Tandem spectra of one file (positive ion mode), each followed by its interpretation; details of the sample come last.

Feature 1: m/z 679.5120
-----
322.2491|100 <C18H32N3O2+>
209.1651|79 <C12H21N2O+>
114.0914|63 <C6H12NO+>
228.1597|53 <C12H22NO3+>
341.2433|43 <C18H33N2O4+>
435.3330|42 <C24H43N4O3+>
339.2761|29 <C18H35N4O2+>
226.1917|24 <C12H24N3O+>
548.4174|23 <C30H54N5O4+>
452.3599|20 <C24H46N5O3+>
-----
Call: Tentative composition C36H67N6O6+. A better scan would help confirm this. Elutes at 505 s.

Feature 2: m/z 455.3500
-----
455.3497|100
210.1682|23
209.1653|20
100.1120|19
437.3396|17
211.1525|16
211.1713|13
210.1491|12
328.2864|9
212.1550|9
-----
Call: Precursor loses H2O to 437.3396. By mass alone: 100.1120 C6H14N+. Elutes at 420 s.

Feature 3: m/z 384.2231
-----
117.0546|100 <C5H9O3+>
366.1552|7
59.0485|6 <C3H7O+>
94.0647|5
161.0806|5 <C7H13O4+>
-----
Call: Tentatively CCOC(=O)CCOCCOCCOCCOCCOCC(=O)OC (C16H30O9, [M+NH4]+). Class: Carboxylic acids and derivatives. Elutes at 419 s.
Structure candidates for C16H30O9 [M+NH4]+, most likely first: CCOC(=O)CCOCCOCCOCCOCCOCC(=O)OC, p=64%; not listed, p=36%

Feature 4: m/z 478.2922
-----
478.2915|100 <precursor>
460.2813|96 <C25H38N3O5+ (loss of H2O)>
461.2845|38
102.0662|12 <C3H8N3O+>
460.2287|6
460.1985|5
461.1954|4
436.2779|4
443.2627|3
-----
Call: C25H40N3O6+; most likely C25H39N3O6 as [M+H]+. No structure assigned. A better scan would help confirm this. Elutes at 473 s.

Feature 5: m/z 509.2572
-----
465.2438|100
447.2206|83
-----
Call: The ion is C21H42NaO12+. This ion alone may not settle the call. Elutes at 438 s.

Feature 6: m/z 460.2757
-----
117.0547|100 <C5H9O3+>
89.0596|35 <C4H9O2+ (*CCOCCO)>
133.0861|20 <C6H13O3+ (*CCOCCOCCO)>
87.0441|9 <C4H7O2+>
59.0491|6 <C3H7O+>
161.0811|5 <C7H13O4+>
460.2792|4 <precursor>
107.0703|3
-----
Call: Likely COC(=O)COCCOCCOCCOCCOCCOCCOCCOCCO (C19H38O11, [M+NH4]+). Class: Carboxylic acids and derivatives. Elutes at 408 s.
Structure candidates for C19H38O11 [M+NH4]+, most likely first: COC(=O)COCCOCCOCCOCCOCCOCCOCCOCCO, p=74%; O=C(O)CCOCCOCCOCCOCCOCCOCCOCCOCCO, p=5%; not listed, p=21%

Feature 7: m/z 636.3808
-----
117.0546|100 <C5H9O3+>
89.0596|32 <C4H9O2+ (*CCOCCO)>
133.0859|18 <C6H13O3+ (*CCOCCOCCO)>
59.0490|10 <C3H7O+>
87.0439|9 <C4H7O2+>
161.0811|4
107.0702|3
103.0390|3
-----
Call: Likely COC(=O)COCCOCCOCCOCCOCCOCCOCCOCCOCCOCCOCCOCCO (C27H54O15, [M+NH4]+). Class: Carboxylic acids and derivatives. Elutes at 501 s.
Structure candidates for C27H54O15 [M+NH4]+, most likely first: COC(=O)COCCOCCOCCOCCOCCOCCOCCOCCOCCOCCOCCOCCO, p=74%; O=C(O)CCOCCOCCOCCOCCOCCOCCOCCOCCOCCOCCOCCOCCO, p=6%; not listed, p=20%

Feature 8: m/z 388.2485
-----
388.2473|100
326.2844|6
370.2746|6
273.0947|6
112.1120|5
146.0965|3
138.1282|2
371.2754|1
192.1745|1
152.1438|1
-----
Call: By mass alone: 152.1438 C10H18N+, 146.0965 C10H12N+, 138.1282 C9H16N+, 112.1120 C7H14N+. Elutes at 421 s.

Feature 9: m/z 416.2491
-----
117.0546|100 <C5H9O3+>
89.0596|30 <C4H9O2+ (*CCOCCO)>
133.0860|18 <C6H13O3+ (*CCOCCOCCO)>
87.0439|12 <C4H7O2+>
59.0490|7 <C3H7O+>
161.0809|5 <C7H13O4+>
416.2447|5 <precursor>
131.0702|3
118.0580|3
-----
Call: Likely COC(=O)COCCOCCOCCOCCOCCOCCOCCO (C17H34O10, [M+NH4]+). Class: Carboxylic acids and derivatives. Elutes at 382 s.
Structure candidates for C17H34O10 [M+NH4]+, most likely first: COC(=O)COCCOCCOCCOCCOCCOCCOCCO, p=70%; O=C(O)CCOCCOCCOCCOCCOCCOCCOCCO, p=4%; not listed, p=26%

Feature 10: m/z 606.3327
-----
117.0547|100 <C5H9O3+ (*CCOCC(=O)OC)>
103.0389|53 <C4H7O3+>
89.0596|10 <C4H9O2+>
87.0440|10 <C4H7O2+>
59.0490|9 <C3H7O+>
161.0810|6 <C7H13O4+ (*CCOCCOCC(=O)OC)>
133.0859|6 <C6H13O3+>
131.0704|4 <C6H11O3+>
147.0652|4
103.0754|3
-----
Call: Likely COC(=O)COCCOCCOCCOCCOCCOCCOCCOCCOCCOCCOCC(=O)O (C25H48O15, [M+NH4]+). Class: Carboxylic acids and derivatives. Elutes at 497 s.
Structure candidates for C25H48O15 [M+NH4]+, most likely first: COC(=O)COCCOCCOCCOCCOCCOCCOCCOCCOCCOCCOCC(=O)O, p=71%; not listed, p=29%

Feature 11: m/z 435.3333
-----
209.1652|100 <C12H21N2O+>
210.1495|97 <C12H20NO2+>
226.1917|36 <C12H24N3O+>
435.3336|34 <precursor>
182.1542|29 <C11H20NO+>
100.1120|27 <C6H14N+>
336.2278|21 <C18H30N3O3+ (loss of C6H13N)>
210.1672|18
211.1525|17
128.0708|9 <C6H10NO2+>
-----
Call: C24H43N4O3+; most likely C24H42N4O3 as [M+H]+. No structure assigned. Elutes at 404 s.

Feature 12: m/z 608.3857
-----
87.0439|100 <C4H7O2+>
89.0596|36 <C4H9O2+ (*CCOCCO)>
113.0597|30 <C6H9O2+>
133.0859|19 <C6H13O3+ (*CCOCCOCCO)>
131.0702|9 <C6H11O3+>
73.0283|7 <C3H5O2+>
117.0911|5 <C6H13O2+>
95.0495|4
-----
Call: Likely HO-PEG13-OH, OCCOCCOCCOCCOCCOCCOCCOCCOCCOCCOCCOCCOCCO (C26H54O14, [M+NH4]+). Class: Organooxygen compounds. Elutes at 502 s.
Structure candidates for C26H54O14 [M+NH4]+, most likely first: HO-PEG13-OH, OCCOCCOCCOCCOCCOCCOCCOCCOCCOCCOCCOCCOCCO, p=79%; not listed, p=21%

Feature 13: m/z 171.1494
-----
171.1496|100 <precursor>
89.0709|40 <C3H9N2O+ (loss of C6H10)>
72.0444|18 <C3H6NO+ (loss of C6H13N)>
83.0855|6 <C6H11+ (loss of C3H8N2O)>
156.0937|2
113.0235|2
143.0857|2
-----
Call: C9H19N2O+; most likely C9H18N2O as [M+H]+. No structure assigned. Elutes at 467 s.
Structure candidates for C9H18N2O [M+H]+, most likely first: 3-Cyclohexyl-1,1-dimethylurea, CN(C)C(=O)NC1CCCCC1, p=28%; not listed, p=72%

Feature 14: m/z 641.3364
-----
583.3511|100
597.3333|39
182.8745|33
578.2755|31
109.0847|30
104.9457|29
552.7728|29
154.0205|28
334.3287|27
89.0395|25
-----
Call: The ion is C27H54NaO15+. This ion alone may not settle the call. Elutes at 504 s.

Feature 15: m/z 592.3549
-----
117.0546|100 <C5H9O3+>
89.0596|32 <C4H9O2+ (*CCOCCO)>
133.0860|17 <C6H13O3+ (*CCOCCOCCO)>
59.0490|9 <C3H7O+>
166.1225|8 <C10H16NO+>
140.1072|6
161.0816|5 <C7H13O4+>
87.0440|5 <C4H7O2+>
103.0388|4
-----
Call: Likely COC(=O)COCCOCCOCCOCCOCCOCCOCCOCCOCCOCCOCCO (C25H50O14, [M+NH4]+). Class: Carboxylic acids and derivatives. Elutes at 446 s.
Structure candidates for C25H50O14 [M+NH4]+, most likely first: COC(=O)COCCOCCOCCOCCOCCOCCOCCOCCOCCOCCOCCO, p=72%; not listed, p=28%

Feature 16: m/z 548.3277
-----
117.0546|100 <C5H9O3+>
89.0596|32 <C4H9O2+ (*CCOCCO)>
133.0861|16 <C6H13O3+ (*CCOCCOCCO)>
118.0580|9
59.0490|9 <C3H7O+>
87.0439|5 <C4H7O2+>
114.0913|5
161.0812|5 <C7H13O4+>
103.0389|4 <C4H7O3+>
322.2498|4
-----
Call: Likely COC(=O)COCCOCCOCCOCCOCCOCCOCCOCCOCCOCCO (C23H46O13, [M+NH4]+). Class: Carboxylic acids and derivatives. Elutes at 464 s.
Structure candidates for C23H46O13 [M+NH4]+, most likely first: COC(=O)COCCOCCOCCOCCOCCOCCOCCOCCOCCOCCO, p=71%; O=C(O)CCOCCOCCOCCOCCOCCOCCOCCOCCOCCOCCO, p=4%; not listed, p=25%

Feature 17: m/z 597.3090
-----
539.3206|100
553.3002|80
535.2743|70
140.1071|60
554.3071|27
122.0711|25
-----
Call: The ion is C25H50NaO14+. This ion alone may not settle the call. Elutes at 485 s.

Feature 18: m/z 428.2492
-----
117.0546|100 <C5H9O3+>
141.0477|13
384.1369|9
103.0387|9 <C4H7O3+>
59.0490|8 <C3H7O+>
383.0646|8
244.0976|7
161.0805|6 <C7H13O4+>
410.2745|5
347.1537|5
-----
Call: C18H38NO10+; most likely C18H34O10 as [M+NH4]+. No structure assigned. A better scan would help confirm this. Elutes at 454 s.
Structure candidates for C18H34O10 [M+NH4]+, most likely first: CCOC(=O)CCOCCOCCOCCOCCOCCOCC(=O)OC, p=31%; not listed, p=69%

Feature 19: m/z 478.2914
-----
460.2813|100 <C25H38N3O5+ (loss of H2O)>
461.2846|28
102.0661|13 <C3H8N3O+>
460.2295|9
460.2008|6
443.2543|5 <C25H35N2O5+ (loss of H2O + NH3)>
436.2692|4 <C24H38NO6+ (loss of CH2N2)>
-----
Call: C25H40N3O6+; most likely C25H39N3O6 as [M+H]+. No structure assigned. Elutes at 511 s.

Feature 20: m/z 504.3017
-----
117.0546|100 <C5H9O3+>
89.0596|31 <C4H9O2+ (*CCOCCO)>
133.0860|19 <C6H13O3+ (*CCOCCOCCO)>
59.0490|7 <C3H7O+>
161.0809|6 <C7H13O4+>
87.0439|5 <C4H7O2+>
99.0440|4
103.0388|4
-----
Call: Likely COC(=O)COCCOCCOCCOCCOCCOCCOCCOCCOCCO (C21H42O12, [M+NH4]+). Class: Carboxylic acids and derivatives. Elutes at 395 s.
Structure candidates for C21H42O12 [M+NH4]+, most likely first: COC(=O)COCCOCCOCCOCCOCCOCCOCCOCCOCCO, p=79%; not listed, p=21%

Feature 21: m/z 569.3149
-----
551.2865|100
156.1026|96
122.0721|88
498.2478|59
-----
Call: The ion is C24H50NaO13+. This ion alone may not settle the call. Elutes at 413 s.

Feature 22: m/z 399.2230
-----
117.0547|100 <C5H9O3+>
89.0596|32 <C4H9O2+>
133.0861|12 <C6H13O3+>
59.0490|11 <C3H7O+>
87.0440|6 <C4H7O2+>
-----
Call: Tentatively COC(=O)COCCOCCOCCOCCOCCOCCOCCO (C17H34O10, [M+H]+). Class: Carboxylic acids and derivatives. Elutes at 387 s.
Structure candidates for C17H34O10 [M+H]+, most likely first: COC(=O)COCCOCCOCCOCCOCCOCCOCCO, p=60%; O=C(O)CCOCCOCCOCCOCCOCCOCCOCCO, p=5%; not listed, p=35%

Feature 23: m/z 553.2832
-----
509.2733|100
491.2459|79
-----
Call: The ion is C23H46NaO13+. This ion alone may not settle the call. Elutes at 463 s.

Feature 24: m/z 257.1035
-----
257.1037|100 <precursor>
186.1029|29 <C11H12N3+ (loss of C2HNO2)>
214.0978|26 <C12H12N3O+ (loss of HNCO)>
211.1119|1
229.0984|1
242.1061|1
-----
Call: Likely Lumiflavin, Cc1cc2nc3c(O)nc(=O)nc-3n(C)c2cc1C (C13H12N4O2, [M+H]+). Class: Pteridines and derivatives. Elutes at 384 s.
Structure candidates for C13H12N4O2 [M+H]+, most likely first: Lumiflavin, Cc1cc2nc3c(O)nc(=O)nc-3n(C)c2cc1C, p=80%; not listed, p=20%

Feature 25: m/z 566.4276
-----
322.2491|100 <C18H32N3O2+>
209.1652|90 <C12H21N2O+>
114.0914|65 <C6H12NO+>
228.1599|57 <C12H22NO3+>
435.3336|49 <C24H43N4O3+>
548.4179|32 <C30H54N5O4+ (loss of H2O)>
226.1919|31 <C12H24N3O+>
323.2541|30
339.2761|30 <C18H35N4O2+>
341.2428|29 <C18H33N2O4+>
-----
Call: Tentative composition C30H56N5O5+. Elutes at 453 s.
Structure candidates for C30H55N5O5 [M+H]+, most likely first: O=C1CCCCCNC(=O)CCCCCNC(=O)CCCCCNC(=O)CCCCCNC(=O)CCCCCN1, p=11%; N#CCCCCCNC(=O)CCCCCNC(=O)CCCCCNC(=O)CCCCCNC(=O)CCCCCO (in silico), p=7%; not listed, p=82%

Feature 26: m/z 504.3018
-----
117.0547|100 <C5H9O3+>
89.0597|33 <C4H9O2+ (*CCOCCO)>
133.0861|21 <C6H13O3+ (*CCOCCOCCO)>
87.0440|17 <C4H7O2+>
59.0490|8 <C3H7O+>
161.0811|5 <C7H13O4+>
118.0581|3
-----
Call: Likely COC(=O)COCCOCCOCCOCCOCCOCCOCCOCCOCCO (C21H42O12, [M+NH4]+). Class: Carboxylic acids and derivatives. Elutes at 437 s.
Structure candidates for C21H42O12 [M+NH4]+, most likely first: COC(=O)COCCOCCOCCOCCOCCOCCOCCOCCOCCO, p=79%; not listed, p=21%

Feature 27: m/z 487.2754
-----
117.0547|100 <C5H9O3+>
89.0597|31 <C4H9O2+>
133.0862|13 <C6H13O3+>
59.0491|10 <C3H7O+>
87.0442|5 <C4H7O2+>
-----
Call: Tentatively COC(=O)COCCOCCOCCOCCOCCOCCOCCOCCOCCO (C21H42O12, [M+H]+). Class: Carboxylic acids and derivatives. Elutes at 441 s.
Structure candidates for C21H42O12 [M+H]+, most likely first: COC(=O)COCCOCCOCCOCCOCCOCCOCCOCCOCCO, p=63%; O=C(O)CCOCCOCCOCCOCCOCCOCCOCCOCCOCCO, p=7%; not listed, p=30%

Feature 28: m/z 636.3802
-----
117.0546|100 <C5H9O3+>
89.0596|30 <C4H9O2+ (*CCOCCO)>
133.0861|16 <C6H13O3+ (*CCOCCOCCO)>
59.0490|11 <C3H7O+>
87.0439|9 <C4H7O2+>
103.0388|4
161.0808|3
-----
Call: Likely COC(=O)COCCOCCOCCOCCOCCOCCOCCOCCOCCOCCOCCOCCO (C27H54O15, [M+NH4]+). Class: Carboxylic acids and derivatives. Elutes at 470 s.
Structure candidates for C27H54O15 [M+NH4]+, most likely first: COC(=O)COCCOCCOCCOCCOCCOCCOCCOCCOCCOCCOCCOCCO, p=74%; O=C(O)CCOCCOCCOCCOCCOCCOCCOCCOCCOCCOCCOCCOCCO, p=6%; not listed, p=20%

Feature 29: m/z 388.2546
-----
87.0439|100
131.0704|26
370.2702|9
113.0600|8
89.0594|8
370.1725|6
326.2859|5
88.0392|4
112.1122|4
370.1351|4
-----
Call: By mass alone: 131.0704 C6H11O3+, 113.0600 C6H9O2+, 89.0594 C4H9O2+, 87.0439 C4H7O2+. Elutes at 383 s.

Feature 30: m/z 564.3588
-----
87.0439|100 <C4H7O2+>
113.0596|31 <C6H9O2+>
89.0595|29 <C4H9O2+ (*CCOCCO)>
133.0859|15 <C6H13O3+ (*CCOCCOCCO)>
131.0702|9 <C6H11O3+>
73.0283|5 <C3H5O2+>
95.0490|4 <C6H7O+>
117.0909|4
-----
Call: Likely dodecaethylene glycol, OCCOCCOCCOCCOCCOCCOCCOCCOCCOCCOCCOCCO (C24H50O13, [M+NH4]+). Class: Organooxygen compounds. Elutes at 483 s.
Structure candidates for C24H50O13 [M+NH4]+, most likely first: dodecaethylene glycol, OCCOCCOCCOCCOCCOCCOCCOCCOCCOCCOCCOCCO, p=86%; not listed, p=14%

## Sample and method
Source given for the study: environmental samples
Mass spectrometer: Q Exactive
Preparation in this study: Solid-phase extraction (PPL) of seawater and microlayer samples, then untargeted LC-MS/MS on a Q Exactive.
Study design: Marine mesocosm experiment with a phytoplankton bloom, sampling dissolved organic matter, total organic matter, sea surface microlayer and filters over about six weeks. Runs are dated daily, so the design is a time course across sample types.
Setting: seaspray mesocosm
Extract: solid-phase extraction (PPL)
Material: total organic matter
Data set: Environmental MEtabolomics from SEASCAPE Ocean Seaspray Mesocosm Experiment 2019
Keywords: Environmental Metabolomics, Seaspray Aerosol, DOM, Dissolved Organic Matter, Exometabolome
